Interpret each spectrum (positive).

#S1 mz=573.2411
strong (>30%): 201.124 [C9H17N2O3+] 211.108 [C10H15N2O3+] 217.119 [C9H17N2O4+] 311.124 [C14H19N2O6+] 327.119 [C14H19N2O7+]
medium (5-30%): 114.092 [C6H12NO+] 120.081 [C8H10N+] 184.097 [C9H14NO3+] 227.103 [C10H15N2O4+] 301.140 [C13H21N2O6+] 309.108 [C14H17N2O6+] 321.109 [C15H17N2O6+] 329.134 [C14H21N2O7+] 345.130 [C14H21N2O8+] 357.130 [C15H21N2O8+] 519.210 [C24H31N4O9+ (loss of 3 H2O)] 537.219 [C24H33N4O10+ (loss of 2 H2O)] 555.230 [C24H35N4O11+ (loss of H2O)]
Call: Tentative composition C24H37N4O12+. (p = 0.61). Retention time: 2.8 min.

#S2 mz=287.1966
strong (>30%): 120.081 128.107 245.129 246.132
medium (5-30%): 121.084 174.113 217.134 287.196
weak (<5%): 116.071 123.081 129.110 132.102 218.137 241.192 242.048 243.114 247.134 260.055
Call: Ion C14H27N2O4+, likely [M+H]+ of C14H26N2O4; structure open. Much of the strong signal is not assigned to this ion. Retention time: 2.9 min.

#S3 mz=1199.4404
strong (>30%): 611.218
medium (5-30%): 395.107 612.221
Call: Tentative composition C48H72N8NaO26+. Much of the strong signal is not assigned to this ion. Retention time: 2.8 min.

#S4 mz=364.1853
strong (>30%): 114.091 [C6H12NO+] 120.081 [C8H10N+] 261.160 [C15H21N2O2+] 301.086 364.185 [C16H27N3NaO5+ precursor]
medium (5-30%): 145.050 [C6H9O4+] 152.057 158.097 [C11H12N+] 162.091 [C10H12NO+] 203.129 [C10H19O4+] 215.155 [C14H19N2+] 223.108 [C11H15N2O3+] 233.090 [C10H14N2NaO3+] 243.149 [C15H19N2O+] 251.101 [C10H16N2NaO4+] 265.119 [C13H17N2O4+ (loss of C3H10NNaO)] 319.097 345.181
Call: Ion C16H27N3NaO5+, likely [M+Na]+ of C16H27N3O5; structure open. A better scan would help confirm this. (p = 0.86). Retention time: 2.9 min.

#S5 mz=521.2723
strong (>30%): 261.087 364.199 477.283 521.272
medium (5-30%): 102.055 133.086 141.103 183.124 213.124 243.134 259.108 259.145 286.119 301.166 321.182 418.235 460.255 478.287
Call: Tentative composition C23H41N2O11+. A better scan would help confirm this. Retention time: 2.8 min.

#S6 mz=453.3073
strong (>30%): 167.154 [C10H19N2+] 195.149 [C11H19N2O+] 223.144 [C12H19N2O2+]
medium (5-30%): 116.071 [C5H10NO2+] 120.081 [C8H10N+] 224.148 239.176 [C13H23N2O2+] 277.119 336.229 [C18H30N3O3+]
weak (<5%): 129.102 168.158 211.181 231.113 233.128 313.307 407.277 435.272 453.309 [C23H41N4O5+ precursor]
Call: Ion C23H41N4O5+, likely [M+H]+ of C23H40N4O5; structure open. (p = 0.71). Retention time: 3.2 min.

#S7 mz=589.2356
strong (>30%): 217.119 [C9H17N2O4+] 227.103 [C10H15N2O4+] 327.119 [C14H19N2O7+]
medium (5-30%): 112.076 [C6H10NO+] 199.108 [C9H15N2O3+] 200.092 [C9H14NO4+] 218.122 301.140 [C13H21N2O6+] 309.108 [C14H17N2O6+] 319.093 [C15H15N2O6+] 337.103 [C15H17N2O7+] 345.129 [C14H21N2O8+] 355.114 [C15H19N2O8+] 373.124 [C15H21N2O9+] 535.204 [C24H31N4O10+ (loss of 3 H2O)] 553.214 [C24H33N4O11+ (loss of 2 H2O)] 571.225 [C24H35N4O12+ (loss of H2O)]
weak (<5%): 328.122
Call: Tentative composition C24H37N4O13+. (p = 0.53). Retention time: 2.8 min.

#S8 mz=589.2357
strong (>30%): 217.119 [C9H17N2O4+] 227.103 [C10H15N2O4+] 327.119 [C14H19N2O7+]
medium (5-30%): 112.076 [C6H10NO+] 199.108 [C9H15N2O3+] 200.092 [C9H14NO4+] 301.140 [C13H21N2O6+] 309.108 [C14H17N2O6+] 319.093 [C15H15N2O6+] 328.122 337.103 [C15H17N2O7+] 345.129 [C14H21N2O8+] 355.114 [C15H19N2O8+] 373.124 [C15H21N2O9+] 535.204 [C24H31N4O10+ (loss of 3 H2O)] 553.214 [C24H33N4O11+ (loss of 2 H2O)] 571.225 [C24H35N4O12+ (loss of H2O)]
weak (<5%): 517.193
Call: Tentative composition C24H37N4O13+. (p = 0.53). Retention time: 3.1 min.

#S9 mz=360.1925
strong (>30%): 201.123 [C9H17N2O3+] 217.134 [C13H17N2O+] 245.129 [C14H17N2O2+]
medium (5-30%): 116.071 [C5H10NO2+] 118.086 [C5H12NO2+] 120.081 [C8H10N+] 200.092 [C9H14NO4+] 201.103 [C12H13N2O+] 218.137 263.139 [C14H19N2O3+ (loss of C5H7NO)] 360.192 [C19H26N3O4+ precursor]
weak (<5%): 132.102 197.129 213.124 228.087 229.119 246.132 314.187
Call: Tentatively Pro-Phe-Pro, O=C(NC(Cc1ccccc1)C(=O)N1CCCC1C(=O)O)C1CCCN1 or a related isomer (C19H25N3O4, [M+H]+). Likely class: Polypeptides. (p = 0.51). Retention time: 2.7 min.
Candidates for C19H25N3O4 [M+H]+, with the chance of each: Pro-Phe-Pro, O=C(NC(Cc1ccccc1)C(=O)N1CCCC1C(=O)O)C1CCCN1 (28%) | Phe-Pro-Pro, NC(Cc1ccccc1)C(=O)N1CCCC1C(=O)N1CCCC1C(=O)O (22%) | other (50%)

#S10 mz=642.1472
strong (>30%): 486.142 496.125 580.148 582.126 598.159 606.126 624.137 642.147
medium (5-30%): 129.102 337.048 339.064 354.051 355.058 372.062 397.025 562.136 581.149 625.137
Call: Mass differences fit H2O to 624.137, 2 H2O to 606.126, CO2 to 598.159, C2H4O2 to 582.126. Fragments with one fitting formula: 129.102 C6H13N2O+. Formula: undetermined. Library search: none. Retention time: 2.8 min.

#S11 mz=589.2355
strong (>30%): 217.118 [C9H17N2O4+] 227.103 [C10H15N2O4+] 327.119 [C14H19N2O7+]
medium (5-30%): 112.076 [C6H10NO+] 199.108 [C9H15N2O3+] 200.092 [C9H14NO4+] 301.140 [C13H21N2O6+] 309.108 [C14H17N2O6+] 319.093 [C15H15N2O6+] 328.122 337.103 [C15H17N2O7+] 345.129 [C14H21N2O8+] 355.114 [C15H19N2O8+] 373.124 [C15H21N2O9+] 535.204 [C24H31N4O10+ (loss of 3 H2O)] 553.214 [C24H33N4O11+ (loss of 2 H2O)] 571.225 [C24H35N4O12+ (loss of H2O)]
weak (<5%): 218.122
Call: Tentative composition C24H37N4O13+. (p = 0.53). Retention time: 2.9 min.

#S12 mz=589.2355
strong (>30%): 217.119 [C9H17N2O4+] 227.103 [C10H15N2O4+] 327.119 [C14H19N2O7+]
medium (5-30%): 112.076 [C6H10NO+] 199.108 [C9H15N2O3+] 200.092 [C9H14NO4+] 218.122 301.140 [C13H21N2O6+] 309.108 [C14H17N2O6+] 319.093 [C15H15N2O6+] 328.123 337.104 [C15H17N2O7+] 345.130 [C14H21N2O8+] 355.114 [C15H19N2O8+] 373.125 [C15H21N2O9+] 535.204 [C24H31N4O10+ (loss of 3 H2O)] 553.214 [C24H33N4O11+ (loss of 2 H2O)] 571.225 [C24H35N4O12+ (loss of H2O)]
Call: Tentative composition C24H37N4O13+. (p = 0.53). Retention time: 3.0 min.

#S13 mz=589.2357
strong (>30%): 217.119 [C9H17N2O4+] 227.103 [C10H15N2O4+] 327.119 [C14H19N2O7+]
medium (5-30%): 112.076 [C6H10NO+] 199.108 [C9H15N2O3+] 200.092 [C9H14NO4+] 218.122 301.140 [C13H21N2O6+] 309.108 [C14H17N2O6+] 319.093 [C15H15N2O6+] 328.123 337.103 [C15H17N2O7+] 345.130 [C14H21N2O8+] 355.114 [C15H19N2O8+] 373.125 [C15H21N2O9+] 535.203 [C24H31N4O10+ (loss of 3 H2O)] 553.213 571.225 [C24H35N4O12+ (loss of H2O)]
Call: Tentative composition C24H37N4O13+. (p = 0.53). Retention time: 3.3 min.

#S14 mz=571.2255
strong (>30%): 199.108 [C9H15N2O3+] 217.119 [C9H17N2O4+] 319.093 [C15H15N2O6+] 437.204 [C20H29N4O7+] 455.214 [C20H31N4O8+] 517.194 [C24H29N4O9+ (loss of 3 H2O)] 535.204 [C24H31N4O10+ (loss of 2 H2O)] 553.215 [C24H33N4O11+ (loss of H2O)] 571.225 [C24H35N4O12+ precursor]
medium (5-30%): 102.091 [C5H12NO+] 182.081 [C9H12NO3+] 199.087 [C12H11N2O+] 200.092 [C9H14NO4+] 203.081 [C11H11N2O2+] 293.114 [C14H17N2O5+] 337.103 [C15H17N2O7+] 362.150 [C21H20N3O3+] 554.218
Call: Ion C24H35N4O12+, likely [M+H]+ of C24H34N4O12; structure open. (p = 0.88). Retention time: 2.9 min.

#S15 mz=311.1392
strong (>30%): 120.081 [C8H10N+] 136.076 [C8H10NO+] 205.097 [C11H13N2O2+] 283.144 [C17H19N2O2+ (loss of CO)] 311.139 [C18H19N2O3+ precursor]
medium (5-30%): 107.049 [C7H7O+] 123.081 [C8H11O+] 148.076 [C9H10NO+] 158.118 180.011 232.007 238.123 [C16H16NO+ (loss of C2H3NO2)] 250.017 265.118 266.151 275.049 284.148 293.060
Call: Ion C18H19N2O3+, likely [M+H]+ of C18H18N2O3; structure open. (p = 0.85). Retention time: 2.9 min.
Candidates, with the chance of each: cyclo(L-Tyr-Phe), O=C1NC(Cc2ccc(O)cc2)C(=O)NC1Cc1ccccc1 as [M+H]+ (37%) | Tyr-Phe, NC(Cc1ccc(O)cc1)C(=O)NC(Cc1ccccc1)C(=O)O as [M+H-H2O]+ (6%) | other (57%)

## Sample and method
Organism or sample type: Flavobacterium sp. GV030
Instrument: Q Exactive
Preparation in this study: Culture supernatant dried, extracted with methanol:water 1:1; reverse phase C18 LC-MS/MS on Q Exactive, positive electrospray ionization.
This injection: strain: Flavobacterium sp. GV030; method: C18 reverse phase, positive mode, Q Exactive; medium: R2A; material: culture supernatant; extract: methanol-water (1:1)
Data set: Populus trees 153 microbial isolates
MassIVE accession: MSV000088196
